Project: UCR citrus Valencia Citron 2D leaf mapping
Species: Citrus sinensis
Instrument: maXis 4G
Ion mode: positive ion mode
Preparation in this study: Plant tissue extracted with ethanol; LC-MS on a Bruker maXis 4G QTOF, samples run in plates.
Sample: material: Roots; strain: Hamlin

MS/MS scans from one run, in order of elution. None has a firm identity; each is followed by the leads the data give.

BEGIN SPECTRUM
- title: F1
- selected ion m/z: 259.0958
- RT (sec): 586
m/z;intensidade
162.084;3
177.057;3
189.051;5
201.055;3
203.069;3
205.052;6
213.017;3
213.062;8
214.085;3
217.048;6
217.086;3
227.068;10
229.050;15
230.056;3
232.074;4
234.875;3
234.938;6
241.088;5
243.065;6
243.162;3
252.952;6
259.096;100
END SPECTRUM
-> Ion formula C15H15O4+; adduct and structure open.

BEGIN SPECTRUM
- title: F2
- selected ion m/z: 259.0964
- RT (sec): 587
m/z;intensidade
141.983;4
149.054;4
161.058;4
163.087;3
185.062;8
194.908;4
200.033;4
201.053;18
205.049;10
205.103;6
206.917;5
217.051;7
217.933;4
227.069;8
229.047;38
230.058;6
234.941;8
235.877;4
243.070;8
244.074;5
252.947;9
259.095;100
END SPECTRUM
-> [M+H]+ of C15H14O4; a weak lead is Xanthoxyletin, COc1c2c(cc3oc(=O)ccc13)OC(C)(C)C=C2 or something close to it. Class: Coumarins and derivatives. Estimated probability 0.58.
Candidates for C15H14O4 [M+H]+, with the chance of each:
- Alloxanthoxyletin, COc1cc2oc(=O)ccc2c2c1C=CC(C)(C)O2 0.19
- 4-methoxy-8,8-dimethylpyrano[2,3-f]chromen-2-one, COc1cc(=O)oc2c3c(ccc12)OC(C)(C)C=C3 0.10
- Xanthoxyletin, COc1c2c(cc3oc(=O)ccc13)OC(C)(C)C=C2 0.08
- 5-Methoxyseselin, COc1cc2c(c3oc(=O)ccc13)C=CC(C)(C)O2 0.04
- something else 0.59
Peak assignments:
- m/z 259.095 C15H15O4+ (precursor)
- m/z 229.047 C13H9O4+ loss of C2H6
- m/z 227.069 C14H11O3+ loss of CH4O
- m/z 205.049 C11H9O4+ loss of C4H6
- m/z 201.053 C12H9O3+ loss of C3H6O
- m/z 161.058 C10H9O2+ loss of C5H6O2

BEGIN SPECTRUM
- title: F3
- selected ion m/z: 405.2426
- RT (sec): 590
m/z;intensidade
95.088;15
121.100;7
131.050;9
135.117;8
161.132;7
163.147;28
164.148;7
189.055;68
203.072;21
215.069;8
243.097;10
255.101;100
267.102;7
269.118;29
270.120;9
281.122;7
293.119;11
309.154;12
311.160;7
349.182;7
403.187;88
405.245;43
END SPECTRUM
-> Small ions: 161.132 C12H17+, 135.117 C10H15+.

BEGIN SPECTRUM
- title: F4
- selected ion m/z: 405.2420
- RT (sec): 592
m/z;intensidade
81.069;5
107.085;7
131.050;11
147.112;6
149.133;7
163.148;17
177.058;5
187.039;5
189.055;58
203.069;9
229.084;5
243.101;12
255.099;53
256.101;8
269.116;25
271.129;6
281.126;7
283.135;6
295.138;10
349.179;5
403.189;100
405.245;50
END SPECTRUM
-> Small ions: 163.148 C12H19+, 149.133 C11H17+, 147.112 C6H15N2O2+.

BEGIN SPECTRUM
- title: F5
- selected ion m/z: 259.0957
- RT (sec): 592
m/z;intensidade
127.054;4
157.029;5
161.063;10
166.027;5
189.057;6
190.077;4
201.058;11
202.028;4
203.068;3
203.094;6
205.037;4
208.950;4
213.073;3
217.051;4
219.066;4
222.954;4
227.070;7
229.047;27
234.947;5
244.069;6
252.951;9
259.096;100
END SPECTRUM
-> Best ion formula, uncertain: C15H15O4+.

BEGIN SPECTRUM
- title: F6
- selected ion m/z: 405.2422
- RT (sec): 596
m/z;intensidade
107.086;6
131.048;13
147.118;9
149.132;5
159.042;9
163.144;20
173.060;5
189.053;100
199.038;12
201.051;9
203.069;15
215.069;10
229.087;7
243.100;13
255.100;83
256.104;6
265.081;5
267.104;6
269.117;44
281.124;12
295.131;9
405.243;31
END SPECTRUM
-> Small ions: 149.132 C11H17+, 107.086 C8H11+.

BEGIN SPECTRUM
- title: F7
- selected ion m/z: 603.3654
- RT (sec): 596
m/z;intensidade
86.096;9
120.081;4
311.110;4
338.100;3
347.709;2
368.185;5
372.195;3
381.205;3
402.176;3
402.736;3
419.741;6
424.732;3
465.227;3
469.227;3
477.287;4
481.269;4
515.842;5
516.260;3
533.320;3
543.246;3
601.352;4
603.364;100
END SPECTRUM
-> Small ions: 120.081 C8H10N+, 86.096 C5H12N+.

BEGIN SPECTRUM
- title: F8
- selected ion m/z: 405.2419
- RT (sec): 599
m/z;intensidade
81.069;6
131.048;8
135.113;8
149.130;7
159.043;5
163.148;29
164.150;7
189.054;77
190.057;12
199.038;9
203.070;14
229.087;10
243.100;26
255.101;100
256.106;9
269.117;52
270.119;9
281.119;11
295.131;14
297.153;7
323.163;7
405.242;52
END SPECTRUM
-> Ranked ion formulas (unconfirmed): C19H37N2O5S+ (score 0.18, explains 89%). Small ions: 163.148 C12H19+.

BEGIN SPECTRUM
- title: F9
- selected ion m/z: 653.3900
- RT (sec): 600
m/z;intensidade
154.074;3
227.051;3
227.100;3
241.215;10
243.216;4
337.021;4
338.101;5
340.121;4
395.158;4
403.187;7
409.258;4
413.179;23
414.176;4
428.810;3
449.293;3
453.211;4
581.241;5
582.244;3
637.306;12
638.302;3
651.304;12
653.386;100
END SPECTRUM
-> Best ion formula, uncertain: C33H58NaO11+. A better scan would help confirm this.

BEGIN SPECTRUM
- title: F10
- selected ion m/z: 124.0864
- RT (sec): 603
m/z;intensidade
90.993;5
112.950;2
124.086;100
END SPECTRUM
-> Best ion formula, uncertain: C6H10N3+. A better scan would help confirm this.

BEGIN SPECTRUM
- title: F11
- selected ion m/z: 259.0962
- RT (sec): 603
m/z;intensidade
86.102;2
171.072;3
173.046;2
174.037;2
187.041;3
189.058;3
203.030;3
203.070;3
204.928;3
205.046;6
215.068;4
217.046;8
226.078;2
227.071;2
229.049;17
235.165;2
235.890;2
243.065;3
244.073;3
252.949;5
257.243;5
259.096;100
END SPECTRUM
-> Best ion formula, uncertain: C15H15O4+.

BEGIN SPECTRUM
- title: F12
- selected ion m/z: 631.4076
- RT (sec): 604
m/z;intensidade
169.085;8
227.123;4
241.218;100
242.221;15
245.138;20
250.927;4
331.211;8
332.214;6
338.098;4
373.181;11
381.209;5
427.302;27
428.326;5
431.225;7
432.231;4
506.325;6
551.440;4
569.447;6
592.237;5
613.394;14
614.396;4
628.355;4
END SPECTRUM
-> Likely formula C33H58O11 ([M+H]+, ion C33H59O11+). Another ion of the same compound would help confirm this. Estimated probability 0.81.
Peak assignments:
- m/z 613.394 C33H57O10+ loss of H2O
- m/z 431.225 C21H35O9+
- m/z 427.302 C24H43O6+
- m/z 381.209 C17H33O9+
- m/z 331.211 C17H31O6+
- m/z 245.138 C12H21O5+
- m/z 241.218 C15H29O2+
- m/z 169.085 C9H13O3+

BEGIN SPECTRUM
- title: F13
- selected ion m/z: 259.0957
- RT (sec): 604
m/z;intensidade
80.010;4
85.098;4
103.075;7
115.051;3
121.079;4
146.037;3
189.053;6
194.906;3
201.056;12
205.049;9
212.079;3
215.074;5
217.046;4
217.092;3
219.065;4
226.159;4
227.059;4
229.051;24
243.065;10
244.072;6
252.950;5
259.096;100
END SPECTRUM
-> Ion formula C15H15O4+; adduct and structure open.

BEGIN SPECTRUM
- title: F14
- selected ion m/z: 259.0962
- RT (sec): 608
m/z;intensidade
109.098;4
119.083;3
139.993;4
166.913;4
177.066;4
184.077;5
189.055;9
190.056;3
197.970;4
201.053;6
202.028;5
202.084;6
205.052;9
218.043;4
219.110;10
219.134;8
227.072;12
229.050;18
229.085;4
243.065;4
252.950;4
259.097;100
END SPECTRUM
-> Best ion formula, uncertain: C15H15O4+.

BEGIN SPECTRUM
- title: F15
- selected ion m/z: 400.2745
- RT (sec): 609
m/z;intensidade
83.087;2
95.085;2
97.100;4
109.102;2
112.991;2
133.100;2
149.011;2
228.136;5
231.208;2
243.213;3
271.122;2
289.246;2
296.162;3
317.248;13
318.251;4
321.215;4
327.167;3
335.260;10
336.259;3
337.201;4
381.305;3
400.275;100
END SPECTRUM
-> Neutral losses: CH2O2 + H2O to 336.259. Small ions: 109.102 C8H13+, 97.100 C7H13+, 95.085 C7H11+, 83.087 C6H11+.

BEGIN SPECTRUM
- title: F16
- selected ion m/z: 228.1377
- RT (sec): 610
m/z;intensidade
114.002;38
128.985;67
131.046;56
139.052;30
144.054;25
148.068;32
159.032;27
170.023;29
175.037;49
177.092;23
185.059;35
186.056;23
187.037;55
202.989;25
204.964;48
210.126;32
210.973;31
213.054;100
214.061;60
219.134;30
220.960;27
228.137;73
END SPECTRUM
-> Neutral losses: H2O to 210.126.

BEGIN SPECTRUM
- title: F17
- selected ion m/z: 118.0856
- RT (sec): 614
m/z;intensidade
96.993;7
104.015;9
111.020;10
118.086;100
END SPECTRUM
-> Best ion formula, uncertain: C5H12NO2+.

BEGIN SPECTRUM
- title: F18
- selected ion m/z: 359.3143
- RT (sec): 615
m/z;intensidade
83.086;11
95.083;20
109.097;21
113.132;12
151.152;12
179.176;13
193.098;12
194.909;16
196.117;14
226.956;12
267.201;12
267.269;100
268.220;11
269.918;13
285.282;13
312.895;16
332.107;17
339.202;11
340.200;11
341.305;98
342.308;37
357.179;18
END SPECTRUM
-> Likely formula C21H42O4 ([M+H]+, ion C21H43O4+). Some main peaks are unassigned, so the spectrum may be mixed.

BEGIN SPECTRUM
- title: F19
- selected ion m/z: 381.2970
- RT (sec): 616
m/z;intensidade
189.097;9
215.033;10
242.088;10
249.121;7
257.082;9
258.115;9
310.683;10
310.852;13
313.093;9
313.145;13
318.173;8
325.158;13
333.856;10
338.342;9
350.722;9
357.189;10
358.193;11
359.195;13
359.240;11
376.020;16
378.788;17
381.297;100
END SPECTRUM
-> Best ion formula, uncertain: C23H41O4+. A better scan would help confirm this. Some main peaks are unassigned, so the spectrum may be mixed.

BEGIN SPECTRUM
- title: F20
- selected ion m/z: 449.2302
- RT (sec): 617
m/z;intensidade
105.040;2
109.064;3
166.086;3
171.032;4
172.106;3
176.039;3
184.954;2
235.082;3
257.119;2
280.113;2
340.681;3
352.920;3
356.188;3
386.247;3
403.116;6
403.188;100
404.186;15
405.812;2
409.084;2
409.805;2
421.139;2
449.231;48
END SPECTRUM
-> Likely formula C26H34O5 ([M+Na]+, ion C26H34NaO5+). A better scan would help confirm this. Estimated probability 0.77.
Peak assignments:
- m/z 449.231 C26H34NaO5+ (precursor)
- m/z 403.188 C24H28NaO4+ loss of C2H6O

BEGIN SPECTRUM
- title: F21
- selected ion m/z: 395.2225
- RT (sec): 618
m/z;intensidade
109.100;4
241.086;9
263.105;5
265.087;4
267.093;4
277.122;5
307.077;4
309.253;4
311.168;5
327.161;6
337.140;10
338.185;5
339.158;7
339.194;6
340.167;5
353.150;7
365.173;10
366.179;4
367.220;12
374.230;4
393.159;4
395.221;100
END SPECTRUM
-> Best ion formula, uncertain: C25H31O4+. A better scan would help confirm this.

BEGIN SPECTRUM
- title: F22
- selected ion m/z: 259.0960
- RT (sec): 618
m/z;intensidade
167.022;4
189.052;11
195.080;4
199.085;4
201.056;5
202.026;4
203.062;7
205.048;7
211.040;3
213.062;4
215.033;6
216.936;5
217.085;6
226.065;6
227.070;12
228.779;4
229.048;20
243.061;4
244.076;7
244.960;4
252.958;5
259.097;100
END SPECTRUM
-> Best ion formula, uncertain: C15H15O4+.
